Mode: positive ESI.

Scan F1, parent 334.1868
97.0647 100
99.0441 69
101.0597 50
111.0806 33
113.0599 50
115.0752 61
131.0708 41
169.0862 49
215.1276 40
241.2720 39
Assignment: C15H28NO7+; most likely C15H24O7 as [M+NH4]+. No structure assigned. A better scan would help confirm this. It comes off at 400 s.
Annotated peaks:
215.1276 C11H19O4+ (C4H9NO3 lost)
169.0862 C9H13O3+ (C6H15NO4 lost)
131.0708 C6H11O3+
115.0752 C6H11O2+
113.0599 C6H9O2+
111.0806 C7H11O+
101.0597 C5H9O2+
99.0441 C5H7O2+
97.0647 C6H9O+

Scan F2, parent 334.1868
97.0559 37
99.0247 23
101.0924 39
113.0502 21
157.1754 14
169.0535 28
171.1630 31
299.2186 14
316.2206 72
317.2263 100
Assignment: Composition C15H28NO7+; not identified further. A better scan would help confirm this. Much of the strong signal is not assigned to this ion. It comes off at 400 s.

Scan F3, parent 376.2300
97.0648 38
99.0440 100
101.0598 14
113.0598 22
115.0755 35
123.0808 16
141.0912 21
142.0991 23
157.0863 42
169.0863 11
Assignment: Candidate ion formulas, none certain: C16H35NNaO7+, score 0.78. If right, neutral C16H35NO7, [M+Na]+. If C16H35NNaO7+: assigned ions: 169.0863 C9H13O3+, 157.0863 C8H13O3+, 141.0912 C8H13O2+, 123.0808 C8H11O+, 115.0755 C6H11O2+, 113.0598 C6H9O2+, 101.0598 C5H9O2+, 99.0440 C5H7O2+, 97.0648 C6H9O+. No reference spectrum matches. It comes off at 372 s.

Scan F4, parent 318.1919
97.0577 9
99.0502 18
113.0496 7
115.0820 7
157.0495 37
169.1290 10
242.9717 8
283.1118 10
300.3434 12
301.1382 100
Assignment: Composition C15H28NO6+; not identified further. A better scan would help confirm this. Much of the strong signal is not assigned to this ion. It comes off at 391 s.

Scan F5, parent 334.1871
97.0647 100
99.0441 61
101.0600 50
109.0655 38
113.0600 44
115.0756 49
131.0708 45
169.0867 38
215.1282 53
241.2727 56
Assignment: Best ion formula, uncertain: C15H28NO7+. This spectrum alone may not be enough to confirm it. It comes off at 409 s.
Annotated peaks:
215.1282 C11H19O4+ (C4H9NO3 lost)
169.0867 C9H13O3+ (C6H15NO4 lost)
131.0708 C6H11O3+
115.0756 C6H11O2+
113.0600 C6H9O2+
109.0655 C7H9O+
101.0600 C5H9O2+
99.0441 C5H7O2+
97.0647 C6H9O+

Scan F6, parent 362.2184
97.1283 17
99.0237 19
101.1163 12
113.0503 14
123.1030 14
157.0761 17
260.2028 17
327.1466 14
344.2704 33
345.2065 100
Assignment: Composition C17H32NO7+; not identified further. A better scan would help confirm this. Much of the strong signal is not assigned to this ion. It comes off at 402 s.

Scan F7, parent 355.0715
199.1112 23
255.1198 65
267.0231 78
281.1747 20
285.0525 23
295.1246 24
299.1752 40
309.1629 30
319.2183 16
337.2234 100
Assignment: Likely siloxane background ion. A better scan would help confirm this. It comes off at 392 s.

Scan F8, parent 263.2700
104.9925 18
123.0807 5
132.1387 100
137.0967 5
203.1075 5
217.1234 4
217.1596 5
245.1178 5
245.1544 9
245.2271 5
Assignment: Best ion formula, uncertain: C14H35N2O2+. It comes off at 405 s.
Annotated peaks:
132.1387 C7H18NO+ (C7H17NO lost)

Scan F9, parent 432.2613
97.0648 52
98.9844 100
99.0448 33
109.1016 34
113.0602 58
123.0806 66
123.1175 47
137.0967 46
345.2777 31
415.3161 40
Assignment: By mass alone: 137.0967 C9H13O+, 123.1175 C9H15+, 123.0806 C8H11O+, 113.0602 C6H9O2+, 109.1016 C8H13+, 99.0448 C5H7O2+, 97.0648 C6H9O+. No formula scored well. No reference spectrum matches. It comes off at 415 s.

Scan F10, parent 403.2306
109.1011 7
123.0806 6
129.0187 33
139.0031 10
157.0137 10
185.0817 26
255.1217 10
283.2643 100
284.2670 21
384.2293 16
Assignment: By mass alone: 157.0137 C6H5O5+, 129.0187 C5H5O4+, 123.0806 C8H11O+, 109.1011 C8H13+. No formula scored well. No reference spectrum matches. It comes off at 413 s.

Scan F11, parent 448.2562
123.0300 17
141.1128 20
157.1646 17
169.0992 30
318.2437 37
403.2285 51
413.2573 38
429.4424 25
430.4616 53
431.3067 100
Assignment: No formula scored well. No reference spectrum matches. It comes off at 398 s.

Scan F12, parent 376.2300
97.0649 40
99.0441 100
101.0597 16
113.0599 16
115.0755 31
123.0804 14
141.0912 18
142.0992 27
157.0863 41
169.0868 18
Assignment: Candidate ion formulas, none certain: C16H35NNaO7+, score 0.74. If right, neutral C16H35NO7, [M+Na]+. If C16H35NNaO7+: fragment formulas: 169.0868 C9H13O3+, 157.0863 C8H13O3+, 141.0912 C8H13O2+, 123.0804 C8H11O+, 115.0755 C6H11O2+, 113.0599 C6H9O2+, 101.0597 C5H9O2+, 99.0441 C5H7O2+, 97.0649 C6H9O+. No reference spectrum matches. It comes off at 394 s.

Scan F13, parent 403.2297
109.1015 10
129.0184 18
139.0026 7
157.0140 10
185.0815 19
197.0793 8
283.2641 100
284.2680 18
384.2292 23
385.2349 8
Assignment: By mass alone: 157.0140 C6H5O5+, 129.0184 C5H5O4+, 109.1015 C8H13+. No formula scored well. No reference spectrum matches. It comes off at 405 s.

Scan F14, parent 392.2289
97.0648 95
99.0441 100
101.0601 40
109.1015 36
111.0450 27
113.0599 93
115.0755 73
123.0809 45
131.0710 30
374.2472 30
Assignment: Best ion formula, uncertain: C18H34NO8+. It comes off at 380 s.
Annotated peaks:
131.0710 C6H11O3+
123.0809 C8H11O+
115.0755 C6H11O2+
113.0599 C6H9O2+
111.0450 C6H7O2+
109.1015 C8H13+
101.0601 C5H9O2+
99.0441 C5H7O2+
97.0648 C6H9O+

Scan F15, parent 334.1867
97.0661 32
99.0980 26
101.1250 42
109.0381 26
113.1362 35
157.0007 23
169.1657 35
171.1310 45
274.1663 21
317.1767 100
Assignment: Composition C15H28NO7+; not identified further. A better scan would help confirm this. Much of the strong signal is not assigned to this ion. It comes off at 376 s.

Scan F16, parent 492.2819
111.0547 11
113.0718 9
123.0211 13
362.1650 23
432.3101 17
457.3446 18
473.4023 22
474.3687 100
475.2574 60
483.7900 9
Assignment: Composition C23H42NO10+; not identified further. A better scan would help confirm this. Much of the strong signal is not assigned to this ion. It comes off at 371 s.

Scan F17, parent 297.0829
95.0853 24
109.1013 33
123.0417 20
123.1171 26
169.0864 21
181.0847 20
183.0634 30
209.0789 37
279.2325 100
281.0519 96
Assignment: Best ion formula, uncertain: C12H13F3N2NaO2+. It comes off at 384 s.
Annotated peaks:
281.0519 C11H9F3N2NaO2+ (CH4 lost)
209.0789 C9H12F3O2+ (C3HN2Na lost)
183.0634 C7H10F3O2+ (C5H3N2Na lost)
181.0847 C8H12F3O+ (C4HN2NaO lost)
169.0864 C10H12NNa+•
109.1013 C8H13+ (C4F3N2NaO2 lost)
95.0853 C7H11+

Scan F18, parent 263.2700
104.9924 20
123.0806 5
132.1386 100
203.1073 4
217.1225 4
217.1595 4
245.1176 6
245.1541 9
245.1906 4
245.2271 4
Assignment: Best ion formula, uncertain: C14H35N2O2+. It comes off at 418 s.
Annotated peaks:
132.1386 C7H18NO+ (C7H17NO lost)

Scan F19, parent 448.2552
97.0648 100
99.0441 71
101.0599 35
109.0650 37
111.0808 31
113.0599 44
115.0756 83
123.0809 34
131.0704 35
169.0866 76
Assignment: Best ion formula, uncertain: C21H38NO9+. It comes off at 379 s.
Annotated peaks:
169.0866 C9H13O3+
131.0704 C6H11O3+
123.0809 C8H11O+
115.0756 C6H11O2+
113.0599 C6H9O2+
111.0808 C7H11O+
109.0650 C7H9O+
101.0599 C5H9O2+
99.0441 C5H7O2+
97.0648 C6H9O+

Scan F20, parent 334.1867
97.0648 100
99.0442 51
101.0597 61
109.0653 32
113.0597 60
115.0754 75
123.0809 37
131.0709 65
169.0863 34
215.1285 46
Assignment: C15H28NO7+; most likely C15H24O7 as [M+NH4]+. No structure assigned. It comes off at 388 s.
Annotated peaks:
215.1285 C11H19O4+ (C4H9NO3 lost)
169.0863 C9H13O3+ (C6H15NO4 lost)
131.0709 C6H11O3+
123.0809 C8H11O+
115.0754 C6H11O2+
113.0597 C6H9O2+
109.0653 C7H9O+
101.0597 C5H9O2+
99.0442 C5H7O2+
97.0648 C6H9O+

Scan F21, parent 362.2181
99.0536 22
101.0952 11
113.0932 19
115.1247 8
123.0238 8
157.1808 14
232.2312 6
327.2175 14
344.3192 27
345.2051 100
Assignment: Composition C17H32NO7+; not identified further. A better scan would help confirm this. Much of the strong signal is not assigned to this ion. It comes off at 376 s.

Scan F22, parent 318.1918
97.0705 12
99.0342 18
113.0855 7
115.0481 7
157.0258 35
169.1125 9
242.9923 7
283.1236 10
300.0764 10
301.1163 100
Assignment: Composition C15H28NO6+; not identified further. A better scan would help confirm this. Much of the strong signal is not assigned to this ion. It comes off at 379 s.

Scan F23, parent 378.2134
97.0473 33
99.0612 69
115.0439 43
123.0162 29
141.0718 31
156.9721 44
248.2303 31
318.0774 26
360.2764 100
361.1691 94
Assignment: No formula scored well. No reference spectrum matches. It comes off at 400 s.

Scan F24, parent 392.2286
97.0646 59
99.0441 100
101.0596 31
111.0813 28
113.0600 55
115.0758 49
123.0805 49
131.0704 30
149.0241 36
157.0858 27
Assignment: Best ion formula, uncertain: C18H34NO8+. It comes off at 412 s.
Annotated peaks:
157.0858 C8H13O3+
149.0241 C8H5O3+
131.0704 C6H11O3+
123.0805 C8H11O+
115.0758 C6H11O2+
113.0600 C6H9O2+
111.0813 C7H11O+
101.0596 C5H9O2+
99.0441 C5H7O2+
97.0646 C6H9O+

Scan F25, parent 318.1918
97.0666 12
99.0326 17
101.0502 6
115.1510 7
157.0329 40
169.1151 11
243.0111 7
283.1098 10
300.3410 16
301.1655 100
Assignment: C15H28NO6+; most likely C15H24O6 as [M+NH4]+. No structure assigned. A better scan would help confirm this. It comes off at 403 s.
Annotated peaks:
301.1655 C15H25O6+ (NH3 lost)

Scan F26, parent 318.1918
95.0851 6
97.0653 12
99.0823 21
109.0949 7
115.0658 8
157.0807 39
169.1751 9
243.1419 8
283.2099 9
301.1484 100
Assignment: Composition C15H28NO6+; not identified further. A better scan would help confirm this. Much of the strong signal is not assigned to this ion. It comes off at 412 s.

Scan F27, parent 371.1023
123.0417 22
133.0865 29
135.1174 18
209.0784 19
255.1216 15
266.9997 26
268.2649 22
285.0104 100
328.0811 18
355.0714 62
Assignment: By mass alone: 135.1174 C10H15+, 133.0865 C6H13O3+. Possible markers: 133.0865 (polyethylene glycol unit). No formula scored well. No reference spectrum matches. It comes off at 393 s.

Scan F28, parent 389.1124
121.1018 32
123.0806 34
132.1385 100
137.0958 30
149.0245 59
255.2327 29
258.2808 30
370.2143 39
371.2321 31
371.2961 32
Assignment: By mass alone: 132.1385 C7H18NO+, 123.0806 C8H11O+, 121.1018 C9H13+. No formula scored well. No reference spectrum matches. It comes off at 385 s.

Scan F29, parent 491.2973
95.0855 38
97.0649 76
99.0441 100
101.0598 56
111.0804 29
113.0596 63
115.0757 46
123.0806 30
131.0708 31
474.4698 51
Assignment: Best ion formula, uncertain: C23H43N2O9+. It comes off at 392 s.
Ranked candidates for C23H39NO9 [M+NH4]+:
C=C1CC(OC)(C(O)C(=O)NC2OCOC3C2OC(CCO)C(C)(C)C3OC)OC(C)C1C (0.10)
something else (0.90)
Annotated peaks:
131.0708 C6H11O3+
123.0806 C8H11O+
115.0757 C6H11O2+
113.0596 C6H9O2+
111.0804 C7H11O+
101.0598 C5H9O2+
99.0441 C5H7O2+
97.0649 C6H9O+
95.0855 C7H11+

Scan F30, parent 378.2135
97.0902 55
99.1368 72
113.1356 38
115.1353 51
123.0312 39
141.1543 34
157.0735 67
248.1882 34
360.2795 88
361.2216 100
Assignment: No formula scored well. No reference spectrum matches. It comes off at 375 s.

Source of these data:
MS platform: LTQ Velos ETD
Sample: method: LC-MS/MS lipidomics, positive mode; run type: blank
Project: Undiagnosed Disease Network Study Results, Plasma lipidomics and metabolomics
